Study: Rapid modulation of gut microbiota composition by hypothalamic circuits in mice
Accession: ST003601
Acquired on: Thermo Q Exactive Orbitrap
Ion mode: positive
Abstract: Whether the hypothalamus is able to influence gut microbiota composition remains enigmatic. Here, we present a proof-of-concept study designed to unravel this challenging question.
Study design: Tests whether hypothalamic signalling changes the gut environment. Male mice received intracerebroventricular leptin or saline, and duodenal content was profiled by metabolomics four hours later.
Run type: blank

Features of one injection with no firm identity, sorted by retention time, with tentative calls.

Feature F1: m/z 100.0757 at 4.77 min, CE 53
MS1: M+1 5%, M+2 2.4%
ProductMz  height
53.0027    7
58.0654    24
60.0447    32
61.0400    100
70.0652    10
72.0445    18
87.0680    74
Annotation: Ion formula C5H10NO+; adduct and structure open. (p = 0.90).
Annotated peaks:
53.0027: C3HO+
58.0654: C3H8N+
60.0447: C2H6NO+
70.0652: C4H8N+
72.0445: C3H6NO+

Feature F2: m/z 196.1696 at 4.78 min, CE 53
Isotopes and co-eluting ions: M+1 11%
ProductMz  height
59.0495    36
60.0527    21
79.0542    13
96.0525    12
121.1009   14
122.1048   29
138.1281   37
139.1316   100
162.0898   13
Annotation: Ion formula probably C12H22NO+. Much of the strong signal is not assigned to this ion.

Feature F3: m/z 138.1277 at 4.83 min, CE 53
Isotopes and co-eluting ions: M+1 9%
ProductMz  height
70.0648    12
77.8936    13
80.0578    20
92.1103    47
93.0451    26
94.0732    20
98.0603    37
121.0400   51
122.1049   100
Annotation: Ion formula probably C9H16N+. A better scan would help confirm this. Much of the strong signal is not assigned to this ion.

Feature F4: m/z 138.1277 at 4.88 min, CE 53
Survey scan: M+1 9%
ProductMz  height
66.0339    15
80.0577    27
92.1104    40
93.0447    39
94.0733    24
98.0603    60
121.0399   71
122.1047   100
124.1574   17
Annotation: Ion formula C9H16N+; adduct and structure open. A better scan would help confirm this. Much of the strong signal is not assigned to this ion.

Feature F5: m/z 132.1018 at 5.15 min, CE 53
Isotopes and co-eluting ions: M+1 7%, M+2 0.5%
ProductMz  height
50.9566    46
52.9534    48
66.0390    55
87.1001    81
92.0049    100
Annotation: Ion formula C6H14NO2+; adduct and structure open. Much of the strong signal is not assigned to this ion.

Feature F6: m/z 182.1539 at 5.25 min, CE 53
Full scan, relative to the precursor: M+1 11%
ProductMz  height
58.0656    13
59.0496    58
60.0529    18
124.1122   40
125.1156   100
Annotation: Ion formula C11H20NO+; adduct and structure open. Much of the strong signal is not assigned to this ion.

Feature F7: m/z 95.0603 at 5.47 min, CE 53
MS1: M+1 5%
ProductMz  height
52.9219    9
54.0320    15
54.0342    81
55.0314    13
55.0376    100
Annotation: Ion formula probably C5H7N2+. Much of the strong signal is not assigned to this ion.

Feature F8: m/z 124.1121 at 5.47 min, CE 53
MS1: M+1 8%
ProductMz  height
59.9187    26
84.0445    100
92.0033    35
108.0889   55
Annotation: Ion formula probably C8H14N+. Much of the strong signal is not assigned to this ion.

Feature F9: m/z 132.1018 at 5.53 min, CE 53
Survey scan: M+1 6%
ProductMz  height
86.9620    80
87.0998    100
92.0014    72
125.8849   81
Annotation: Ion formula C6H14NO2+; adduct and structure open. Much of the strong signal is not assigned to this ion.

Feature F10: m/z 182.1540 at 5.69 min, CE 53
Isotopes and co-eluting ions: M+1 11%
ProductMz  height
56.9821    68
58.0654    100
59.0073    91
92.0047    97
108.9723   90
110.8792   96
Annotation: Ion formula probably C11H20NO+. Much of the strong signal is not assigned to this ion.

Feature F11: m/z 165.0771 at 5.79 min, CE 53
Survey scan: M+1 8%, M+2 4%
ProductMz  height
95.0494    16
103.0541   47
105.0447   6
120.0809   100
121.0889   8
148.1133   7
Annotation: Ion formula C7H9N4O+; adduct and structure open. A better scan would help confirm this. Much of the strong signal is not assigned to this ion.

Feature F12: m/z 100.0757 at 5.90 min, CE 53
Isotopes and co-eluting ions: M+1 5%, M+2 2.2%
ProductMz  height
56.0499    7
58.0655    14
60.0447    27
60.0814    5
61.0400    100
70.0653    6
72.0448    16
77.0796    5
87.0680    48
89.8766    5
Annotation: Ion formula C5H10NO+; adduct and structure open. (p = 0.90).
Annotated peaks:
56.0499: C3H6N+
58.0655: C3H8N+
60.0447: C2H6NO+
70.0653: C4H8N+
72.0448: C3H6NO+

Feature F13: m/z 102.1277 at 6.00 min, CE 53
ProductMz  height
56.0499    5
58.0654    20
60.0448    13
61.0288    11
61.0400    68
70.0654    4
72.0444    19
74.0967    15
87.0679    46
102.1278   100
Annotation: Ion formula C6H16N+; adduct and structure open. The spectrum may be mixed.

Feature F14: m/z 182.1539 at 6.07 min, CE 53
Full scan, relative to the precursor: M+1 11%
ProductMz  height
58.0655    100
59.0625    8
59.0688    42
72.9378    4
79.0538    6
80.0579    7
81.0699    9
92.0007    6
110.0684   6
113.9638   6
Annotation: Likely formula C11H19NO ([M+H]+, ion C11H20NO+). (p = 0.72).
Annotated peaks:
58.0655: C3H8N+
79.0538: C6H7+
81.0699: C6H9+

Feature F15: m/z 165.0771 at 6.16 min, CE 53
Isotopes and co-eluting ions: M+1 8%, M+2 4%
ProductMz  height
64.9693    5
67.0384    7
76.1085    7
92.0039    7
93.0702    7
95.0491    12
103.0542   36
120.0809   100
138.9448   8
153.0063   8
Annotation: Ion formula C7H9N4O+; adduct and structure open. A better scan would help confirm this. Much of the strong signal is not assigned to this ion.
